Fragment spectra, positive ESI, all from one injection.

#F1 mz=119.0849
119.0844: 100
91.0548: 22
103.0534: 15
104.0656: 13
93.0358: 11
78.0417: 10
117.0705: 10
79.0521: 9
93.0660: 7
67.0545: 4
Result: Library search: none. No formula scored well. Fragments with one fitting formula: 117.0705 C9H9+, 103.0534 C8H7+, 91.0548 C7H7+, 67.0545 C5H7+. Possible markers: 91.0548 (benzyl or tropylium). RT 14.4 min.

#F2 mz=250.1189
81.0694: 100 <C6H9+>
87.0186: 25 <C2H3N2O2+>
82.0718: 18
84.0442: 15 <C4H6NO+>
79.0535: 14 <C6H7+>
57.0689: 11 <C4H9+>
56.0115: 10
142.0250: 7 <C4H4N3O3+>
94.0645: 7 <C6H8N+>
109.1032: 7
107.0844: 6 <C8H11+>
58.0657: 5 <C3H8N+>
199.1451: 5
123.1150: 5
69.0705: 5 <C5H9+>
83.0792: 4
111.0834: 4
195.0909: 4
181.1161: 4
196.1009: 4
138.0857: 4
233.1825: 3
165.1713: 3
235.1291: 3
127.0525: 3
69.9892: 3
125.1012: 3
191.1801: 3
163.1496: 3
215.1822: 2
143.0235: 2
147.1175: 2
223.2280: 2
128.0535: 2
138.1403: 2
Result: Likely formula C12H15N3O3 ([M+H]+, ion C12H16N3O3+). RT 14.4 min.

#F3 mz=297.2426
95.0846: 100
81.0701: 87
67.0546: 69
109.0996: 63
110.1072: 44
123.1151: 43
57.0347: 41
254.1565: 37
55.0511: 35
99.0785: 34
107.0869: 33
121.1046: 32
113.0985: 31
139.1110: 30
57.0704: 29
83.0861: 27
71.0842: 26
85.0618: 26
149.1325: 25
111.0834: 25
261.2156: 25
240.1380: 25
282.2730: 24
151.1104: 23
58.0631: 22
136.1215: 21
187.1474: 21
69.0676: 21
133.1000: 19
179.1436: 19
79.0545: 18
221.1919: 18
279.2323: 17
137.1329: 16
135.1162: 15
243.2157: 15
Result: Ion formula C18H33O3+; adduct and structure open. Some main peaks are unassigned, so the spectrum may be mixed. RT 14.5 min.

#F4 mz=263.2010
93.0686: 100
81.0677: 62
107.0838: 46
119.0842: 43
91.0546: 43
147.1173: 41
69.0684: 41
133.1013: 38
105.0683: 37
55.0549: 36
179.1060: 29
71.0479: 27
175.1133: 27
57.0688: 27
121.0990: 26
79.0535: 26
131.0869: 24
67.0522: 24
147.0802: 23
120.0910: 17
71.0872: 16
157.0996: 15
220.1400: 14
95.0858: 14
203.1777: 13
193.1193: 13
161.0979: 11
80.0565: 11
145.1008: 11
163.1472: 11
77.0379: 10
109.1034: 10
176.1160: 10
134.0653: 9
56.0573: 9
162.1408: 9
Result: Ion formula C17H27O2+; adduct and structure open. RT 14.5 min.

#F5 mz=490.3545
490.3531: 100 <C29H48NO5+ (precursor)>
85.0284: 69 <C4H5O2+>
60.0804: 15 <C3H10N+>
93.0696: 14 <C7H9+>
95.0853: 14 <C7H11+>
145.0498: 11 <C6H9O4+>
67.0545: 7 <C5H7+>
133.1007: 6 <C10H13+>
79.0534: 6 <C6H7+>
121.1020: 6
119.0861: 5 <C9H11+>
104.1052: 5
144.1015: 5 <C7H14NO2+>
81.0704: 5 <C6H9+>
107.0848: 5 <C8H11+>
91.0552: 5
69.0689: 4 <C5H9+>
184.0723: 4
86.0304: 4
147.1147: 4
145.0976: 3
157.0996: 3
173.1299: 3
142.0732: 3
135.1163: 3
204.1248: 3
131.0847: 3
165.0898: 2
184.1268: 2
120.0909: 2
105.0714: 2
161.1330: 2
259.1577: 2
124.0870: 2
175.1536: 2
83.0855: 2
Result: A weak lead: CAR 22:5;O, C29H47NO5, [M+H]+. RT 14.5 min.

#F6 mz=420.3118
85.0287: 100 <C4H5O2+>
420.3098: 75 <C25H42NO4+ (precursor)>
60.0808: 46 <C3H10N+>
95.0851: 20 <C7H11+>
133.1014: 17 <C10H13+>
109.0999: 16
55.0532: 16 <C4H7+>
105.0678: 11
93.0694: 10 <C7H9+>
217.1951: 10 <C16H25+>
81.0685: 9
135.1166: 9 <C10H15+>
83.0862: 8 <C6H11+>
111.0767: 8
161.1323: 7 <C12H17+>
67.0521: 7
241.1951: 7 <C18H25+>
86.0934: 6
119.0873: 6
123.1184: 6
69.0705: 6 <C5H9+>
144.1028: 6
80.0534: 5
107.0869: 5
121.1023: 5
175.1405: 5
57.0322: 4
127.0760: 4 <C7H11O2+>
177.1625: 4 <C13H21+>
61.0834: 4
79.0553: 4
152.0664: 4
108.0891: 4
173.1328: 4
145.1009: 4
167.0543: 4
Result: A weak lead: CAR 18:4, C25H41NO4, [M+H]+. RT 14.6 min.

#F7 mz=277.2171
93.0690: 100 <C7H9+>
95.0854: 64 <C7H11+>
79.0549: 57 <C6H7+>
121.1025: 55
135.1154: 49
107.0859: 37 <C8H11+>
149.1311: 32 <C11H17+>
69.0679: 31
67.0545: 31 <C5H7+>
81.0687: 28 <C6H9+>
55.0543: 26 <C4H7+>
109.0998: 24
57.0692: 22 <C4H9+>
122.1049: 18
173.1293: 17
91.0519: 17
97.0611: 14
94.0730: 13
105.0715: 13
80.0588: 12
143.0858: 12 <C11H11+>
136.1215: 12
137.0567: 11
221.1557: 11
83.0821: 11
123.0763: 11
260.2050: 10
133.0651: 10 <C9H9O+>
156.0906: 8
133.0972: 8
59.0444: 7
130.0491: 7
147.0459: 7
96.0877: 6
77.0379: 6 <C6H5+>
160.1202: 6
Result: Ion formula C18H29O2+; adduct and structure open. A better scan would help confirm this. RT 14.7 min.

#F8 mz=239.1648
179.1429: 100 <C12H19O+>
180.1471: 21
239.1648: 13 <C14H23O3+ (precursor)>
109.0635: 12
123.0794: 10 <C8H11O+>
161.1289: 8
175.1466: 6
119.0873: 6
193.1554: 5
109.0996: 5
137.0921: 5
123.1120: 4
95.0825: 4
55.0522: 3
165.0880: 3
135.1106: 3
72.0892: 2
203.1427: 2
Result: Tentatively 3,4-Dimethyl-5-pentyl-2-furanpropanoic acid, CCCCCc1oc(CCC(=O)O)c(C)c1C or a related isomer (C14H22O3, [M+H]+). A better scan would help confirm this. RT 14.9 min.
Candidates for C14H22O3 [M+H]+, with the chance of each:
3,4-Dimethyl-5-pentyl-2-furanpropanoic acid, CCCCCc1oc(CCC(=O)O)c(C)c1C (0.39)
something else (0.61)

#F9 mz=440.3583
71.0848: 100 <C5H11+>
89.0596: 99 <C4H9O2+>
133.0869: 85
57.0695: 84 <C4H9+>
85.1000: 75 <C6H13+>
177.1095: 47
85.0274: 27 <C4H5O2+>
423.3296: 18 <C22H47O7+>
239.1513: 18
59.0487: 18 <C3H7O+>
73.0638: 14 <C4H9O+>
283.1803: 12
86.1063: 11
196.1255: 11
99.1169: 11 <C7H15+>
107.0839: 10
60.0820: 10
83.0850: 10 <C6H11+>
81.0703: 9 <C6H9+>
145.0507: 9
151.0898: 8
93.0693: 8 <C7H9+>
155.1373: 8
349.2956: 7 <C19H41O5+>
141.1599: 7
102.0651: 7
90.0662: 7
229.2187: 7
142.1643: 7
60.0533: 7
424.3383: 6
125.1246: 6
76.0193: 6
185.0618: 6
237.1530: 6
273.2367: 5
Result: Tentatively CCCCCCCCCCOCCOCCOCCOCCOCCOCCO or a related isomer (C22H46O7, [M+NH4]+). Class: Organooxygen compounds. RT 15.0 min.
Candidates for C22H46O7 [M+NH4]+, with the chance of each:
CCCCCCCCCCOCCOCCOCCOCCOCCOCCO (0.60)
CC(C)CCCCCCCOCCOCCOCCOCCOCCOCCO (0.06)
something else (0.34)

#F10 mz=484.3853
89.0593: 100 <C4H9O2+>
133.0858: 91 <C6H13O3+>
85.1017: 75 <C6H13+>
71.0844: 58 <C5H11+>
57.0694: 22 <C4H9+>
177.1118: 21 <C8H17O4+>
83.0857: 15 <C6H11+>
327.1982: 15
134.0895: 13
131.0681: 9
73.0254: 8
74.0586: 7
258.2766: 7
99.1166: 7 <C7H15+>
141.1669: 7
102.0700: 6
230.2470: 6 <C14H32NO+>
265.1678: 6
469.3541: 6
58.0737: 5
239.1495: 5 <C10H23O6+>
86.1015: 4
275.1190: 4
80.0565: 4
283.1842: 4
467.3458: 4
84.0887: 4
135.0960: 4
142.1687: 3
69.0731: 3
146.0865: 3
178.1144: 3
273.2373: 3
219.1187: 3
171.1218: 3
90.0629: 3
Result: Tentatively CCCCCCCCCCOCCOCCOCCOCCOCCOCCOCCO or a related isomer (C24H50O8, [M+NH4]+). Class: Organooxygen compounds. RT 15.0 min.
Candidates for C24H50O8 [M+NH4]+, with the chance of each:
CCCCCCCCCCOCCOCCOCCOCCOCCOCCOCCO (0.64)
something else (0.36)

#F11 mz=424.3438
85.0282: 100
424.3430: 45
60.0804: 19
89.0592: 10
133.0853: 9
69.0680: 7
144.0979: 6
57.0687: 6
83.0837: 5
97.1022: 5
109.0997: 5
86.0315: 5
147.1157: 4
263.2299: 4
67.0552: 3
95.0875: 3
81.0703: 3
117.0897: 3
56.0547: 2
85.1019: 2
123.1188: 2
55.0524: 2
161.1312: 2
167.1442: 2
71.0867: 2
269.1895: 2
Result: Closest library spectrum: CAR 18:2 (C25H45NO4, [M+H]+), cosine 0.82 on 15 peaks; too weak to name it. Tentative formulas, best first: C25H46NO4+ (49% of fragment height). If C25H46NO4+: main product ions: 85.0282 C4H5O2+, 60.0804 C3H10N+, 57.0687 C4H9+. RT 15.0 min.

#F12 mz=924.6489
89.0597: 100 <C4H9O2+>
133.0857: 65 <C6H13O3+>
177.1118: 28 <C8H17O4+>
87.0438: 15 <C4H7O2+>
85.1023: 13
71.0862: 12 <C5H11+>
924.6462: 12 <C44H94NO18+ (precursor)>
57.0686: 11
131.0718: 10
221.1388: 8 <C10H21O5+>
175.0961: 7 <C8H15O4+>
73.0639: 7 <C4H9O+>
134.0895: 5
273.2423: 5 <C16H33O3+>
117.0895: 4
309.1967: 4
90.0635: 4
178.1166: 4
141.1624: 4
907.6243: 3
219.1246: 3
135.0988: 3
99.1168: 2
265.1611: 2
83.0827: 2
267.1808: 2
Result: Tentatively CCCCCCCCCCOCCOCCOCCOCCOCCOCCOCCOCCOCCOCCOCCOCCOCCOCCOCCOCCOCCO or a related isomer (C44H90O18, [M+NH4]+). RT 15.0 min.
Candidates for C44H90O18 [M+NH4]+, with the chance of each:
CCCCCCCCCCOCCOCCOCCOCCOCCOCCOCCOCCOCCOCCOCCOCCOCCOCCOCCOCCOCCO (0.41)
something else (0.59)

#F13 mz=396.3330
85.0276: 100 <C4H5O2+>
89.0595: 36 <C4H9O2+>
60.0803: 24
133.0857: 20 <C6H13O3+>
85.1001: 20 <C6H13+>
71.0850: 17 <C5H11+>
57.0696: 14 <C4H9+>
239.1494: 7 <C10H23O6+>
339.2515: 7
83.0845: 6 <C6H11+>
177.1129: 6
86.0311: 6
219.2114: 4
157.0483: 4
72.0873: 3
195.1213: 3
269.1779: 3
283.1884: 3
81.0716: 3
86.1032: 3
123.1187: 3
144.1001: 2
119.0830: 2
59.0495: 2
69.0690: 2
Result: Best ion formula, uncertain: C20H46NO6+. The call may need more than this one scan. RT 15.0 min.

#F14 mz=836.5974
89.0597: 100 <C4H9O2+>
133.0858: 83 <C6H13O3+>
177.1119: 33 <C8H17O4+>
71.0849: 28 <C5H11+>
57.0691: 25 <C4H9+>
85.1000: 21 <C6H13+>
141.1641: 20 <C10H21+>
184.0728: 20 <C9H12O4+•>
87.0431: 18 <C4H7O2+>
265.1628: 9 <C12H25O6+>
175.0960: 8 <C8H15O4+>
221.1371: 7 <C10H21O5+>
73.0641: 7 <C4H9O+>
117.0907: 7 <C6H13O2+>
90.0633: 6
131.0716: 6
273.2420: 6 <C16H33O3+>
134.0895: 5
836.5927: 5 <C40H86NO16+ (precursor)>
135.1031: 3
86.1018: 3
819.5520: 3
185.0769: 3
353.2173: 3
309.1873: 3
73.0310: 3
118.0914: 3
58.0724: 2
274.2430: 2
97.1026: 2
219.1292: 2
161.1199: 2
Result: Likely formula C40H82O16 ([M+NH4]+, ion C40H86NO16+). RT 15.0 min.
Candidates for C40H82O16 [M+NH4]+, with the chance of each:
CCCCCCCCCCOCCOCCOCCOCCOCCOCCOCCOCCOCCOCCOCCOCCOCCOCCOCCO (0.48)
something else (0.52)

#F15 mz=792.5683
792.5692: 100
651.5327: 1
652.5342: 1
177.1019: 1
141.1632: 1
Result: Ion formula C38H82NO15+; adduct and structure open. A better scan would help confirm this. RT 15.0 min.

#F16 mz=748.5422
89.0595: 100 <C4H9O2+>
133.0860: 75 <C6H13O3+>
361.2735: 25 <C23H37O3+>
85.1004: 21 <C6H13+>
71.0852: 20 <C5H11+>
177.1119: 18 <C8H17O4+>
57.0691: 12 <C4H9+>
184.0726: 11 <C9H12O4+•>
87.0441: 10 <C4H7O2+>
221.1378: 9 <C10H21O5+>
141.1626: 9 <C10H21+>
390.2773: 7 <C27H36NO+>
134.0897: 7
73.0639: 7 <C4H9O+>
175.0960: 6 <C8H15O4+>
131.0707: 5 <C6H11O3+>
99.1154: 5
385.2738: 4 <C25H37O3+>
387.2842: 4
362.2747: 4
117.0900: 4 <C6H13O2+>
748.5387: 4 <C36H78NO14+ (precursor)>
83.0863: 4
265.1644: 3
610.5154: 3
731.5181: 3
203.1781: 3
178.1151: 3
69.0329: 3
273.2381: 3
91.0741: 3
86.1032: 3
609.5172: 2
176.0998: 2
591.3593: 2
135.0888: 2
Result: Likely formula C36H74O14 ([M+NH4]+, ion C36H78NO14+). RT 15.0 min.
Candidates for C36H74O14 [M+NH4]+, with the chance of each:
CCCCCCCCCCOCCOCCOCCOCCOCCOCCOCCOCCOCCOCCOCCOCCOCCO (0.50)
something else (0.50)

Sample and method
Species: Homo sapiens
Acquired on: 6545 Q-TOF LC/MS
Material: lung cancer cell lysate
Strain: A549
Study: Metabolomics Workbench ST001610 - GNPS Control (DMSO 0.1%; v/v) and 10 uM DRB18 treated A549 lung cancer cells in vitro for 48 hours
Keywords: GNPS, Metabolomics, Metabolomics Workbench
